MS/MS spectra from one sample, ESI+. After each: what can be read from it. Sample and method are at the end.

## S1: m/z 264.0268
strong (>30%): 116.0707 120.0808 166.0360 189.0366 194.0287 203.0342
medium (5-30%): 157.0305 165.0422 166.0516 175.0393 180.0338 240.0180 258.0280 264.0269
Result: Ion formula C10H11KNO5+; adduct and structure open. This ion alone may not settle the call. Much of the strong signal is not assigned to this ion. RT 112 s.

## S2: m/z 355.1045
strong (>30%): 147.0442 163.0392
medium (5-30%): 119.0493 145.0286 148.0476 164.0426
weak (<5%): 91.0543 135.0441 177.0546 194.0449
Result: Formula candidates: C17H15N4O5+ 0.10. RT 113 s.

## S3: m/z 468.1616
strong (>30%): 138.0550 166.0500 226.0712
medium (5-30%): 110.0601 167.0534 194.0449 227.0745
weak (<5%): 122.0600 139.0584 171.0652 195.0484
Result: [2M+NH4]+ of C10H11NO5; best candidate, uncertain: HDMBOA, COc1ccc2c(c1)OC(O)C(=O)N2OC. This ion alone may not settle the call. Confidence 0.57. RT 113 s.
Peaks: 110.0601 = C6H8NO+; 138.0550 = C7H8NO2+; 166.0500 = C8H8NO3+; 171.0652 = C8H11O4+; 194.0449 = C9H8NO4+; 226.0712 = C10H12NO5+

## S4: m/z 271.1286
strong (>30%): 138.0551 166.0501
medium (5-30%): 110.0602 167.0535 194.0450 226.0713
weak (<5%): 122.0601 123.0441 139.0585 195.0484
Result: Tentative composition C12H19N2O5+. Confidence 0.52. RT 113 s.
Structure candidates for C12H15NO5 [M+NH4]+, most likely first: CCOC1Oc2cc(OC)ccc2N(OC)C1=O (in silico) 11%; something else 89%
Peaks: 110.0602 = C6H8NO+; 138.0551 = C7H8NO2+; 166.0501 = C8H8NO3+; 194.0450 = C9H8NO4+ (C3H11NO lost); 226.0713 = C10H12NO5+ (C2H7N lost)

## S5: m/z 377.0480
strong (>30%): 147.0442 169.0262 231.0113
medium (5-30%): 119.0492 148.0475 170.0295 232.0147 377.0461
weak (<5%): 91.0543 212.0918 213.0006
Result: [M+Na]+ of C15H14O10; best candidate, uncertain: O=C(O)CC(O)(C(=O)O)C(OC(=O)C=Cc1ccc(O)cc1)C(=O)O. Confidence 0.61. RT 113 s.
Structure candidates for C15H14O10 [M+Na]+, most likely first: O=C(O)CC(O)(C(=O)O)C(OC(=O)C=Cc1ccc(O)cc1)C(=O)O 61%; something else 39%
Peaks: 119.0492 = C8H7O+; 147.0442 = C9H7O2+; 169.0262 = C9H6NaO2+; 231.0113 = C6H8NaO8+; 377.0461 = precursor

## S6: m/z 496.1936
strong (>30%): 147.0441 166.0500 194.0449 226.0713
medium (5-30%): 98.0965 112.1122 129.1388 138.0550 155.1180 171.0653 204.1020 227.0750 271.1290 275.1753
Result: Formula candidates: C22H30N3O10+ 0.09. Small ions: 155.1180 C8H15N2O+, 138.0550 C7H8NO2+, 129.1388 C7H17N2+, 112.1122 C7H14N+, 98.0965 C6H12N+. RT 114 s.

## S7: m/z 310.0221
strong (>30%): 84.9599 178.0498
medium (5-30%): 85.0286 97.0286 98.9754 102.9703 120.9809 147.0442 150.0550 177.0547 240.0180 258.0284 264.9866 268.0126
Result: Reads as calcium adduct ion (CaC9H10N4O6+). Confidence 0.51. RT 114 s.

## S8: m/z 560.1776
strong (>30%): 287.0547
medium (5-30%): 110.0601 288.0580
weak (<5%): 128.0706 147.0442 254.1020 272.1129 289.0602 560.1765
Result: Formula candidates: C27H30NO12+ 0.59. Small ions: 110.0601 C6H8NO+. RT 115 s.

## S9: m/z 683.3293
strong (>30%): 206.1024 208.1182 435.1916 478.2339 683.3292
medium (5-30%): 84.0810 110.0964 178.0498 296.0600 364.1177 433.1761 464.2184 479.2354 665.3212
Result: Formula candidates: C35H47N4O10+ 0.20. Losses from the precursor: H2O to 665.3212. Small ions: 110.0964 C7H12N+, 84.0810 C5H10N+. RT 115 s.

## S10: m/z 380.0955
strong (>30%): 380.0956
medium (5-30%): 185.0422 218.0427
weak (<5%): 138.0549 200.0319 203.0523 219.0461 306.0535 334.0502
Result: [M+Na]+ of C15H19NO9; probably HMBOA + O-Hex, COc1ccc2c(c1)OC(OC1OC(CO)C(O)C(O)C1O)C(=O)N2 or a near isomer. Confidence 0.70. RT 116 s.
Structure candidates for C15H19NO9 [M+Na]+, most likely first: HMBOA + O-Hex, COc1ccc2c(c1)OC(OC1OC(CO)C(O)C(O)C1O)C(=O)N2 70%; cyclo-dopa 5-O-glucoside, O=C(O)C1Cc2cc(OC3OC(CO)C(O)C(O)C3O)c(O)cc2N1 8%; O=C1Nc2ccc(CO)cc2OC1OC1OC(CO)C(O)C(O)C1O 3%; something else 19%
Peaks: 185.0422 = C6H10NaO5+; 200.0319 = C9H7NNaO3+; 218.0427 = C9H9NNaO4+; 380.0956 = precursor

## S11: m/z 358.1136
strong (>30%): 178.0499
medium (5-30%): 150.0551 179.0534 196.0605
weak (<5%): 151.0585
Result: [M+H]+ of C15H19NO9; probably HMBOA + O-Hex, COc1ccc2c(c1)OC(OC1OC(CO)C(O)C(O)C1O)C(=O)N2 or a near isomer. Confidence 0.75. RT 117 s.
Structure candidates for C15H19NO9 [M+H]+, most likely first: HMBOA + O-Hex, COc1ccc2c(c1)OC(OC1OC(CO)C(O)C(O)C1O)C(=O)N2 75%; COc1ccc2c(c1)OC(C1OC(CO)C(O)C(O)C1O)C(=O)N2O 3%; something else 22%
Peaks: 150.0551 = C8H8NO2+; 178.0499 = C9H8NO3+; 196.0605 = C9H10NO4+

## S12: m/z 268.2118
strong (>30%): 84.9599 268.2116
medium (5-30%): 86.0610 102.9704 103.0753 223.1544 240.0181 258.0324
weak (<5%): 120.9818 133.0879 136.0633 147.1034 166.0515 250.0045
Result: Tentative composition C12H30NO5+. This scan alone may not settle the call. RT 117 s.

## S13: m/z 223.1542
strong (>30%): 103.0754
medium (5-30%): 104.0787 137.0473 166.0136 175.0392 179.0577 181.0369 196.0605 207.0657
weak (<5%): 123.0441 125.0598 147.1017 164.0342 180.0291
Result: [M+H]+ of C10H22O5; probably Tetraglyme, COCCOCCOCCOCCOC or a near isomer. Confidence 0.77. RT 117 s.
Structure candidates for C10H22O5 [M+H]+, most likely first: Tetraglyme, COCCOCCOCCOCCOC 48%; something else 52%
Peaks: 103.0754 = C5H11O2+; 125.0598 = C7H9O2+ (C3H14O3 lost); 147.1017 = C7H15O3+ (C3H8O2 lost)

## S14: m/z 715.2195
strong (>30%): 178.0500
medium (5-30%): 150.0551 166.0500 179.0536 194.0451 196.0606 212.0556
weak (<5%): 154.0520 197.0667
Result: Tentative composition C30H39N2O18+. Confidence 0.84. RT 118 s.
Structure candidates for C15H19NO9 [2M+H]+, most likely first: HMBOA + O-Hex, COc1ccc2c(c1)OC(OC1OC(CO)C(O)C(O)C1O)C(=O)N2 30%; COc1ccc2c(c1)OC(C1OC(CO)C(O)C(O)C1O)C(=O)N2O 3%; CON1C(=O)C(OC2OC(CO)C(O)C(O)C2O)Oc2ccccc21 3%; something else 64%
Peaks: 150.0551 = C8H8NO2+; 166.0500 = C8H8NO3+; 178.0500 = C9H8NO3+; 194.0451 = C9H8NO4+; 196.0606 = C9H10NO4+; 212.0556 = C9H10NO5+

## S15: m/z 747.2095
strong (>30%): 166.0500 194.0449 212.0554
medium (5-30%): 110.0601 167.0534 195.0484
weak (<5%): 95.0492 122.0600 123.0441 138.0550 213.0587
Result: Tentative composition C30H39N2O20+. Confidence 0.88. RT 119 s.
Structure candidates for C15H19NO10 [2M+H]+, most likely first: DIMBOA + O-Hex, COc1ccc2c(c1)OC(OC1OC(CO)C(O)C(O)C1O)C(=O)N2O 30%; something else 70%
Peaks: 110.0601 = C6H8NO+; 138.0550 = C7H8NO2+; 166.0500 = C8H8NO3+; 194.0449 = C9H8NO4+; 212.0554 = C9H10NO5+

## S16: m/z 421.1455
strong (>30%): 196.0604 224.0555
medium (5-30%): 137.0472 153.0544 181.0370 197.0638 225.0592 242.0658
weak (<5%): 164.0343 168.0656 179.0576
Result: [M+NH4]+ of C16H21NO11; probably COc1ccc2c(c1OC)OC(OC1OC(CO)C(O)C(O)C1O)C(=O)N2O or a near isomer. Class: Organooxygen compounds. Confidence 0.72. RT 119 s.
Structure candidates for C16H21NO11 [M+NH4]+, most likely first: COc1ccc2c(c1OC)OC(OC1OC(CO)C(O)C(O)C1O)C(=O)N2O 72%; something else 28%
Peaks: 153.0544 = C8H9O3+; 181.0370 = C8H7NO4+•; 196.0604 = C9H10NO4+; 224.0555 = C10H10NO5+; 242.0658 = C10H12NO6+

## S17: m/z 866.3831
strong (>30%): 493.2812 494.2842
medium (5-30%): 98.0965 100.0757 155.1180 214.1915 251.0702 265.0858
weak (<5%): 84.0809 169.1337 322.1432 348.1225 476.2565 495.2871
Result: Small ions: 155.1180 C8H15N2O+, 100.0757 C5H10NO+, 98.0965 C6H12N+. RT 119 s.

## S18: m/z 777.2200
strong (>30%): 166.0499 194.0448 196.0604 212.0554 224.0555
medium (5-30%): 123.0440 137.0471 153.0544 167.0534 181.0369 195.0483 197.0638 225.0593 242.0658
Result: Small ions: 123.0440 C7H7O2+. RT 120 s.

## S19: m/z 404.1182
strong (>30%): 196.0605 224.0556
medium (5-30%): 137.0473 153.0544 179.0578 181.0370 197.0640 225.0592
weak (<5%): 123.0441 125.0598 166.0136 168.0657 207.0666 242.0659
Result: Tentatively COc1ccc2c(c1OC)OC(OC1OC(CO)C(O)C(O)C1O)C(=O)N2O or a related isomer (C16H21NO11, [M+H]+). Confidence 0.58. RT 121 s.
Structure candidates for C16H21NO11 [M+H]+, most likely first: COc1ccc2c(c1OC)OC(OC1OC(CO)C(O)C(O)C1O)C(=O)N2O 58%; COc1cc2c(cc1OC)N(O)C(=O)C(OC1OC(CO)C(O)C(O)C1O)O2 (in silico) 3%; something else 39%
Peaks: 137.0473 = C7H7NO2+•; 153.0544 = C8H9O3+; 181.0370 = C8H7NO4+•; 196.0605 = C9H10NO4+; 224.0556 = C10H10NO5+

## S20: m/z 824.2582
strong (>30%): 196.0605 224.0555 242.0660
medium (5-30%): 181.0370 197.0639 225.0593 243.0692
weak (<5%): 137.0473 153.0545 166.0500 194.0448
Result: Tentative composition C32H46N3O22+. This ion alone may not settle the call. Confidence 0.78. RT 121 s.
Peaks: 153.0545 = C8H9O3+; 181.0370 = C8H7NO4+•; 196.0605 = C9H10NO4+; 224.0555 = C10H10NO5+; 242.0660 = C10H12NO6+

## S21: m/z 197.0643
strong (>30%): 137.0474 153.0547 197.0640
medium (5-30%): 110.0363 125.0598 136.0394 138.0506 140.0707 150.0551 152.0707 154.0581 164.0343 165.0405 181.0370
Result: Likely formula C9H9NO4 ([M+H]+, ion C9H10NO4+). The selected precursor is its M+1 isotope peak. Confidence 0.89. RT 122 s.

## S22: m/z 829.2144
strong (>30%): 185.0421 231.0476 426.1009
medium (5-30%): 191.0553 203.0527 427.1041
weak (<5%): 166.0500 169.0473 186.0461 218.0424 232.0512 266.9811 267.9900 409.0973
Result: Tentative composition C32H42N2NaO22+. Confidence 0.54. RT 122 s.
Peaks: 185.0421 = C6H10NaO5+; 191.0553 = C7H11O6+; 203.0527 = C6H12NaO6+; 231.0476 = C7H12NaO7+; 426.1009 = C16H21NNaO11+

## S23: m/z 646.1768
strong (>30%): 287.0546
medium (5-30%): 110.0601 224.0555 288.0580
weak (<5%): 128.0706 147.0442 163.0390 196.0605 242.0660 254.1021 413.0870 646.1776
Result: Tentative composition C30H32NO15+. This ion alone may not settle the call. Confidence 0.68. RT 123 s.
Peaks: 110.0601 = C6H8NO+; 196.0605 = C9H10NO4+; 224.0555 = C10H10NO5+; 287.0546 = C15H11O6+; 646.1776 = precursor

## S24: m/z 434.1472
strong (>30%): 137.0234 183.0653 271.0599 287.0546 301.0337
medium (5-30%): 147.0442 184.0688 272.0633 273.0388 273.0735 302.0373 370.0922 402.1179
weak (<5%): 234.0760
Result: Formula candidates: C20H25N3O6P+ 0.56. The first would be C20H24N3O6P as [M+H]+. Assuming C20H25N3O6P+: assigned ions: 147.0442 C9H7O2+, 137.0234 C7H5O3+. RT 123 s.

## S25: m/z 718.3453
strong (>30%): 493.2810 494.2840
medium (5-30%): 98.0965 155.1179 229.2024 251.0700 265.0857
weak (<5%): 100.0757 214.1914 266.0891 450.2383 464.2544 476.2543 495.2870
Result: Formula candidates: C39H52N5O4S2+ 0.22. Small ions: 155.1179 C8H15N2O+, 98.0965 C6H12N+. RT 124 s.

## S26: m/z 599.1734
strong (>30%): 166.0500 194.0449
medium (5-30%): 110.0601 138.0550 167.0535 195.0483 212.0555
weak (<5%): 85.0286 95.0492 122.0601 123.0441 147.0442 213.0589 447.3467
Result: Small ions: 138.0550 C7H8NO2+, 110.0601 C6H8NO+. RT 124 s.

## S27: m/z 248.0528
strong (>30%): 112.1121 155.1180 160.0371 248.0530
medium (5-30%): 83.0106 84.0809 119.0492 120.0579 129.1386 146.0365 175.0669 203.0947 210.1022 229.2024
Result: Ion formula C10H11NNaO5+; adduct and structure open. This ion alone may not settle the call. RT 124 s.

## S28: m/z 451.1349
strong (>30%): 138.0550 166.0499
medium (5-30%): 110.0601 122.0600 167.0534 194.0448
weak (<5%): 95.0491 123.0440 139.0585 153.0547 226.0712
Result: Tentative composition C20H23N2O10+. Confidence 0.72. RT 125 s.
Structure candidates for C10H11NO5 [2M+H]+, most likely first: HDMBOA, COc1ccc2c(c1)OC(O)C(=O)N2OC 30%; 4-hydroxy-2,7-dimethoxy-1,4-benzoxazin-3-one, COc1ccc2c(c1)OC(OC)C(=O)N2O 14%; something else 56%
Peaks: 110.0601 = C6H8NO+; 122.0600 = C7H8NO+; 138.0550 = C7H8NO2+; 166.0499 = C8H8NO3+; 194.0448 = C9H8NO4+

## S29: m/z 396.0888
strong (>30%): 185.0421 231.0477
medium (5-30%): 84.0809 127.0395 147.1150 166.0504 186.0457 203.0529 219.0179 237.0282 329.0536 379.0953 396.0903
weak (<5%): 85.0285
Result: Tentatively DIMBOA + O-Hex, COc1ccc2c(c1)OC(OC1OC(CO)C(O)C(O)C1O)C(=O)N2O or a related isomer (C15H19NO10, [M+Na]+). This scan alone may not settle the call. Confidence 0.53. RT 125 s.
Structure candidates for C15H19NO10 [M+Na]+, most likely first: DIMBOA + O-Hex, COc1ccc2c(c1)OC(OC1OC(CO)C(O)C(O)C1O)C(=O)N2O 53%; O=C1C(OC2OC(CO)C(O)C(O)C2O)Oc2cc(CO)ccc2N1O 4%; something else 43%
Peaks: 84.0809 = C5H10N+; 85.0285 = C4H5O2+; 127.0395 = C6H7O3+; 166.0504 = C8H8NO3+; 185.0421 = C6H10NaO5+; 203.0529 = C6H12NaO6+; 231.0477 = C7H12NaO7+; 396.0903 = precursor

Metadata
Source: Zea mays with Bacillus subtilis
Mass spectrometer: Q-Exactive
Study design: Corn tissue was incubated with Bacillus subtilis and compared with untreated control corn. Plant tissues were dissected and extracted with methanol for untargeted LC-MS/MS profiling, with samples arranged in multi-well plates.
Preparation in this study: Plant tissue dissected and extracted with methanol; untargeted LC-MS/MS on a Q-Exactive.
Treatment: Bacillus subtilis inoculation
Extract: methanol
Material: corn plant tissue
Dataset: Corn-Bacillus Interaction V
Repository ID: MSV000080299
